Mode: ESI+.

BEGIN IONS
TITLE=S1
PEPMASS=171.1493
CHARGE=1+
89.071 100 C3H9N2O+ (loss of C6H10)
72.045 81 C3H6NO+ (loss of C6H13N)
171.149 80 precursor
83.086 29 C6H11+ (loss of C3H8N2O)
55.055 9 C4H7+
72.081 6 C4H10N+ (loss of C5H9NO)
100.112 5 C6H14N+ (loss of C3H5NO)
113.107 5 C6H13N2+ (loss of C3H6O)
111.092 5 C6H11N2+ (loss of C3H8O)
116.972 5
END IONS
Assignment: Likely formula C9H18N2O ([M+H]+, ion C9H19N2O+). Confidence 0.90. Retention 863 s.
Chance of each structure for C9H18N2O [M+H]+: 15% 3-Cyclohexyl-1,1-dimethylurea, CN(C)C(=O)NC1CCCCC1 | 85% other

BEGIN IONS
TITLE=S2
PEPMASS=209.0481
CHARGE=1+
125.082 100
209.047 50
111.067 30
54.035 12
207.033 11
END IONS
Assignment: Likely siloxane background ion. This scan alone may not settle the call. Confidence 0.93. Retention 851 s.

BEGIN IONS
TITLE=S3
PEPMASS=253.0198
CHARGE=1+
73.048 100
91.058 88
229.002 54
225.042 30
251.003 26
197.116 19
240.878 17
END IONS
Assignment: Reads as iron adduct ion (FeC7H17O4S+). Confidence 0.92. Retention 860 s.

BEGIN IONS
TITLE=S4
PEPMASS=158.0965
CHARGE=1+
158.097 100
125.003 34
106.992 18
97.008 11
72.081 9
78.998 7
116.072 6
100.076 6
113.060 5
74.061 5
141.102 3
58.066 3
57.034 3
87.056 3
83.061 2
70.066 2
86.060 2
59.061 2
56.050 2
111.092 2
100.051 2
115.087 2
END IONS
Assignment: Unknown. Retention 864 s.

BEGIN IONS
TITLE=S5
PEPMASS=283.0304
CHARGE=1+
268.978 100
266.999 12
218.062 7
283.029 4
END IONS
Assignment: Likely inorganic or metal-containing ion. Confidence 0.80. Retention 862 s.

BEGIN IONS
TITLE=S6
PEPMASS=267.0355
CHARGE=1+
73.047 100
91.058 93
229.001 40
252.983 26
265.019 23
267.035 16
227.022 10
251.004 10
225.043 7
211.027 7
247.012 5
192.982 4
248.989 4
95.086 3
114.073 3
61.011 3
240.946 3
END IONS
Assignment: Likely metal adduct ion. This scan alone may not settle the call. Confidence 0.95. Retention 851 s.

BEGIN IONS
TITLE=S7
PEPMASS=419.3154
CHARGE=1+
71.086 100 C5H11+
149.023 95 C8H5O3+
85.102 53 C6H13+
57.071 49 C4H9+
286.786 4
167.033 3
END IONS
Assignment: Likely formula C26H42O4 ([M+H]+, ion C26H43O4+). Likely class: Benzene and substituted derivatives. Confidence 0.98. Retention 856 s.
Chance of each structure for C26H42O4 [M+H]+: 30% Diisononyl phthalate, CC(C)CCCCCCOC(=O)c1ccccc1C(=O)OCCCCCCC(C)C | 5% Bis(3,5,5-trimethylhexyl) phthalate, CC(CCOC(=O)c1ccccc1C(=O)OCCC(C)CC(C)(C)C)CC(C)(C)C | 3% bis(2,4-dimethylheptyl) benzene-1,2-dicarboxylate, CCCC(C)CC(C)COC(=O)c1ccccc1C(=O)OCC(C)CC(C)CCC | 62% other

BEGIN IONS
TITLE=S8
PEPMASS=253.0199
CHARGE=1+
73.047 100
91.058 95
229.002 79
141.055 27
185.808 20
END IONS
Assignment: Likely siloxane background ion. This scan alone may not settle the call. Confidence 0.93. Retention 866 s.

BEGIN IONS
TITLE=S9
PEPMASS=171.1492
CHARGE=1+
89.071 100 C3H9N2O+ (loss of C6H10)
72.045 84 C3H6NO+ (loss of C6H13N)
171.149 76 precursor
83.086 28 C6H11+ (loss of C3H8N2O)
55.055 13 C4H7+
113.107 6 C6H13N2+ (loss of C3H6O)
111.092 5 C6H11N2+ (loss of C3H8O)
147.969 5
72.081 4
116.972 4
69.070 4
END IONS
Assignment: Likely formula C9H18N2O ([M+H]+, ion C9H19N2O+). Confidence 0.90. Retention 852 s.
Chance of each structure for C9H18N2O [M+H]+: 15% 3-Cyclohexyl-1,1-dimethylurea, CN(C)C(=O)NC1CCCCC1 | 85% other

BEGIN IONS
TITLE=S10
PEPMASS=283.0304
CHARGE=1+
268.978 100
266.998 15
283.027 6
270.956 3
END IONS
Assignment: Likely inorganic or metal-containing ion. Confidence 0.80. Retention 850 s.

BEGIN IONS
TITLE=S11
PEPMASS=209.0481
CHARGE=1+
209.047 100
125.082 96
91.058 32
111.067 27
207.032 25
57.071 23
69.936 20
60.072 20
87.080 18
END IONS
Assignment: Likely metal adduct ion. This scan alone may not settle the call. Confidence 0.95. Retention 862 s.

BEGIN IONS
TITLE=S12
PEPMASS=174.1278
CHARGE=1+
174.128 100 precursor
132.081 27 C9H10N+ (loss of C3H6)
167.055 12
118.967 11
88.022 10
159.104 10 C11H13N+•
118.066 6 C8H8N+ (loss of C4H8)
145.089 6 C10H11N+•
169.035 5
111.056 4
151.965 4
END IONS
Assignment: [M+H]+ of C12H15N, probably 2,2,4-Trimethyl-1,2-dihydroquinoline, CC1=CC(C)(C)Nc2ccccc21. Confidence 0.73. Retention 860 s.
Chance of each structure for C12H15N [M+H]+: 73% 2,2,4-Trimethyl-1,2-dihydroquinoline, CC1=CC(C)(C)Nc2ccccc21 | 27% other

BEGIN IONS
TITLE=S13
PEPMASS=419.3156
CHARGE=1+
71.086 100 C5H11+
149.023 80 C8H5O3+
57.071 48 C4H9+
85.102 46 C6H13+
222.046 5
165.054 4
59.935 3
END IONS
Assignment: Likely formula C26H42O4 ([M+H]+, ion C26H43O4+). Confidence 0.98. Retention 862 s.
Chance of each structure for C26H42O4 [M+H]+: 30% Diisononyl phthalate, CC(C)CCCCCCOC(=O)c1ccccc1C(=O)OCCCCCCC(C)C | 5% Bis(3,5,5-trimethylhexyl) phthalate, CC(CCOC(=O)c1ccccc1C(=O)OCCC(C)CC(C)(C)C)CC(C)(C)C | 3% bis(2,4-dimethylheptyl) benzene-1,2-dicarboxylate, CCCC(C)CC(C)COC(=O)c1ccccc1C(=O)OCC(C)CC(C)CCC | 62% other

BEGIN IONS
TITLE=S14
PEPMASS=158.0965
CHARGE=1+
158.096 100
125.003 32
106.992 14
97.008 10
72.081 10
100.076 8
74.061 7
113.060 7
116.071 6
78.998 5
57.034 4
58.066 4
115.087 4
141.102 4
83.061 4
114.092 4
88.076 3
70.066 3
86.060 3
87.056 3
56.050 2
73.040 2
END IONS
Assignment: Tentative composition C11H12N+. This scan alone may not settle the call. Retention 858 s.

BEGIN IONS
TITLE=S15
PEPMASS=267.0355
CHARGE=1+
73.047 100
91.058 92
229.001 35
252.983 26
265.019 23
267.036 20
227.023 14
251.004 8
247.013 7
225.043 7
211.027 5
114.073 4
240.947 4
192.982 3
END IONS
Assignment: Likely metal adduct ion. This scan alone may not settle the call. Confidence 0.95. Retention 862 s.

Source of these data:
Instrument: Q Exactive HF
Preparation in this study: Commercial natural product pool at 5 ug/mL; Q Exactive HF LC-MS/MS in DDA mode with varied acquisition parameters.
Method: DDA, AGC target 1E5
Material: commercial natural products pool
Dose: 5 ug/mL
Title: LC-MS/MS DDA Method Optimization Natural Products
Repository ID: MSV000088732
